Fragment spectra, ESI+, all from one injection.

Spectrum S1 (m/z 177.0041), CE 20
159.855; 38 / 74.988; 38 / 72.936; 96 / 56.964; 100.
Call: Reads as inorganic or metal-containing ion. Estimated probability 0.65. RT = 1552 s

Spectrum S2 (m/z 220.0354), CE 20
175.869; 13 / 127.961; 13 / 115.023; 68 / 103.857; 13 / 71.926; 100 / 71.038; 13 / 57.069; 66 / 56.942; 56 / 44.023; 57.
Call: Reads as inorganic or metal-containing ion. A better scan would help confirm this. Estimated probability 0.76. RT = 1551 s

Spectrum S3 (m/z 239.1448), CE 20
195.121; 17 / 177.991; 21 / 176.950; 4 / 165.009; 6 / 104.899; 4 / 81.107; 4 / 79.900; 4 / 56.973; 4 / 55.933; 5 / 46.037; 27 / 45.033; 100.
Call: C10H23O6+; most likely C10H22O6 as [M+H]+. No structure assigned. A better scan would help confirm this. Estimated probability 0.92. RT = 1554 s.
Possible structures for C10H22O6 [M+H]+ (probability): 27% pentaethylene glycol, OCCOCCOCCOCCOCCO | 73% other
Peak formulas, by exact mass: 45.033 = C2H5O+ | 195.121 = C8H19O5+

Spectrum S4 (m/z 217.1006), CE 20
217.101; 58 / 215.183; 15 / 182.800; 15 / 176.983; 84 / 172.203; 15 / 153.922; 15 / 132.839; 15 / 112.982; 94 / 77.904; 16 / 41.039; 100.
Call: Reads as inorganic or metal-containing ion. A better scan would help confirm this. Estimated probability 0.75. RT = 1549 s

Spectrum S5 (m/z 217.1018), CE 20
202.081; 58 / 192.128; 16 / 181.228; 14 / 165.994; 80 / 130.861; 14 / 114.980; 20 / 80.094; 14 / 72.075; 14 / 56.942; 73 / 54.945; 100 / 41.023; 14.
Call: Reads as inorganic or metal-containing ion. A better scan would help confirm this. Estimated probability 0.78. RT = 1549 s

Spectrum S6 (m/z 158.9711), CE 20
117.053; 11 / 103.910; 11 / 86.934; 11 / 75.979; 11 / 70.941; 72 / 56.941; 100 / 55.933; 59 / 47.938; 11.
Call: Reads as inorganic or metal-containing ion. Estimated probability 0.80. RT = 1553 s

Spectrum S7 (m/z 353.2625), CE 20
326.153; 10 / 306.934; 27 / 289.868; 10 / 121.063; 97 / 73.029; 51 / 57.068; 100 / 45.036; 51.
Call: Best ion formula, uncertain: C21H37O4+. Another ion of the same compound would help confirm this. Estimated probability 0.65. RT = 1551 s.
Peak formulas, by exact mass: 57.068 = C4H9+ | 73.029 = C3H5O2+ | 121.063 = C8H9O+

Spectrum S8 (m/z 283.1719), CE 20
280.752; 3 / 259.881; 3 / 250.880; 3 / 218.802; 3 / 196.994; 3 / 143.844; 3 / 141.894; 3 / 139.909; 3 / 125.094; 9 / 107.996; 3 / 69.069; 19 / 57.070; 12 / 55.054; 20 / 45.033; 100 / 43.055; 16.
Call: Tentative formulas, best first: C12H27O7+ (64% of fragment height). If right, neutral C12H26O7, [M+H]+. Assuming C12H27O7+: fragments: 125.094 C8H13O+, 69.069 C5H9+, 57.070 C4H9+, 55.054 C4H7+, 45.033 C2H5O+, 43.055 C3H7+. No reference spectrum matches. The spectrum may be mixed. RT = 1550 s

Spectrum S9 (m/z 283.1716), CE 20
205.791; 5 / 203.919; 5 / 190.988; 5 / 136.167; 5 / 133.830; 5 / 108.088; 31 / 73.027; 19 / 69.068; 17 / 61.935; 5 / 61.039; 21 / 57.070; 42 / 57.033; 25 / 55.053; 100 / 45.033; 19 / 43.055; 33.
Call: Fragments with one fitting formula: 73.027 C3H5O2+, 69.068 C5H9+, 57.070 C4H9+, 57.033 C3H5O+, 55.053 C4H7+, 45.033 C2H5O+, 43.055 C3H7+. Tentative formulas, best first: C12H27O7+ (63% of fragment height); C16H27O2S+ (63% of fragment height). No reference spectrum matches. RT = 1550 s

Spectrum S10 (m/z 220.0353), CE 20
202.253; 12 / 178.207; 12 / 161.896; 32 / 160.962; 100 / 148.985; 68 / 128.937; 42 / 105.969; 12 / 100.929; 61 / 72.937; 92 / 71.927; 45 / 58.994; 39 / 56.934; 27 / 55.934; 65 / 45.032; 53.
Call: Reads as inorganic or metal-containing ion. Estimated probability 0.65. RT = 1552 s

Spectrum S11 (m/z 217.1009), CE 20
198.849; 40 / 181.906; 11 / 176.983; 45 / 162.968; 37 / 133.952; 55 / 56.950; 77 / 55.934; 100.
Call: Reads as inorganic or metal-containing ion. A better scan would help confirm this. Estimated probability 0.78. RT = 1550 s

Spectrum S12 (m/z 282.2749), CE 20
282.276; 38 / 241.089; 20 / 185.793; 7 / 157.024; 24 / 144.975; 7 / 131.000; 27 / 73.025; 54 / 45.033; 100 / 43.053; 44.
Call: Best ion formula, uncertain: C18H36NO+. A better scan would help confirm this. Estimated probability 0.89. RT = 1554 s.
Peak formulas, by exact mass: 43.053 = C3H7+ | 45.033 = C2H5O+ | 282.276 = precursor

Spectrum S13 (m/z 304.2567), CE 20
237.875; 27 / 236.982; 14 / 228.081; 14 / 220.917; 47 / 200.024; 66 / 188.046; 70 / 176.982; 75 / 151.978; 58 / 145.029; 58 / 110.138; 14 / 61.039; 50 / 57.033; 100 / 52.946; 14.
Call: Best ion formula, uncertain: C18H35NNaO+. Another ion of the same compound would help confirm this. Much of the strong signal is not assigned to this ion. RT = 1553 s

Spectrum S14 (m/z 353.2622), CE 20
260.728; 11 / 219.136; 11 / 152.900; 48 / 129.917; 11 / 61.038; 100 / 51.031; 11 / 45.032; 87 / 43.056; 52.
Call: Best ion formula, uncertain: C21H37O4+. Another ion of the same compound would help confirm this. Much of the strong signal is not assigned to this ion. RT = 1553 s

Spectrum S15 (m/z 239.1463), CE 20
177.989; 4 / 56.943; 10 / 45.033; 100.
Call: Fragments with one fitting formula: 45.033 C2H5O+. No formula scored well. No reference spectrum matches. RT = 1551 s

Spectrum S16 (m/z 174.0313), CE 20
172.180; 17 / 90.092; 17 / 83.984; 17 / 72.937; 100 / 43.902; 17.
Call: Best ion formula, uncertain: C5H8N3O2S+. Much of the strong signal is not assigned to this ion. RT = 1554 s

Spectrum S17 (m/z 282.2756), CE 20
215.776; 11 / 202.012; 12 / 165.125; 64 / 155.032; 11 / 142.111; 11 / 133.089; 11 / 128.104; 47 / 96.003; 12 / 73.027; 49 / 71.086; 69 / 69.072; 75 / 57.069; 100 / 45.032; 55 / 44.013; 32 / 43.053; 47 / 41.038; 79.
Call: Best ion formula, uncertain: C18H36NO+. Estimated probability 0.63. RT = 1551 s.
Peak formulas, by exact mass: 41.038 = C3H5+ | 43.053 = C3H7+ | 44.013 = CH2NO+ | 45.032 = C2H5O+ | 57.069 = C4H9+ | 71.086 = C5H11+

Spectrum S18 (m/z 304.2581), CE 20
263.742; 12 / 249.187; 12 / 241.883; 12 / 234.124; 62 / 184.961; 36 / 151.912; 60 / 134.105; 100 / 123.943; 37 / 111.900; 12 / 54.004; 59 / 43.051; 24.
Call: Best ion formula, uncertain: C18H35NNaO+. Another ion of the same compound would help confirm this. Much of the strong signal is not assigned to this ion. RT = 1550 s

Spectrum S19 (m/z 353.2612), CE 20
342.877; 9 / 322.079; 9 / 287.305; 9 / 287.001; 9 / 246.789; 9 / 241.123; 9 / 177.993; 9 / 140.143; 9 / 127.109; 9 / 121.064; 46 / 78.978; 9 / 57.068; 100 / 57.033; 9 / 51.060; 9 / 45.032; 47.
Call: Fragments with one fitting formula: 140.143 C9H18N+, 57.068 C4H9+, 57.033 C3H5O+, 45.032 C2H5O+. No formula scored well. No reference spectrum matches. RT = 1550 s

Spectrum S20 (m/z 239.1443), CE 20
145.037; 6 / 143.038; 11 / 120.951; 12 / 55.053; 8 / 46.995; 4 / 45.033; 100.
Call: Fragments with one fitting formula: 55.053 C4H7+, 45.033 C2H5O+. Tentative formulas, best first: C14H23OS+ (55% of fragment height); C17H19O+ (47% of fragment height). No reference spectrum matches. RT = 1553 s

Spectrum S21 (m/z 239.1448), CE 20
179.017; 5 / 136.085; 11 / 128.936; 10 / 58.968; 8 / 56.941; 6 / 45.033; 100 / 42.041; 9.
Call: C10H23O6+; most likely C10H22O6 as [M+H]+. No structure assigned. A better scan would help confirm this. Estimated probability 0.92. RT = 1552 s.
Possible structures for C10H22O6 [M+H]+ (probability): 27% pentaethylene glycol, OCCOCCOCCOCCOCCO | 73% other
Peak formulas, by exact mass: 45.033 = C2H5O+

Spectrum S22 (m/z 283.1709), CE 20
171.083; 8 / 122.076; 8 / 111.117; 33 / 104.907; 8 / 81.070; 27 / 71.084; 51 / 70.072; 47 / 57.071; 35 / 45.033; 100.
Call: Fragments with one fitting formula: 111.117 C8H15+, 81.070 C6H9+, 71.084 C5H11+, 57.071 C4H9+, 45.033 C2H5O+. No formula scored well. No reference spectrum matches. RT = 1549 s

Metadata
Organism: Homo sapiens
Acquired on: Bruker TIMS tof MS
Preparation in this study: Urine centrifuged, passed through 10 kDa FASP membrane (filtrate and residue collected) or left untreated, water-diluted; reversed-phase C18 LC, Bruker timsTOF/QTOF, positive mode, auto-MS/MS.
Extract: FASP filtrate
Material: urine
Sample metadata: factor: Metabolite peak Area; sample source: Urine; chromatography: Reversed phase; Bruker Intensity Solo 1.8 C18-2 (2.1 × 100 mm 1.8 μm 90 Å)
Project: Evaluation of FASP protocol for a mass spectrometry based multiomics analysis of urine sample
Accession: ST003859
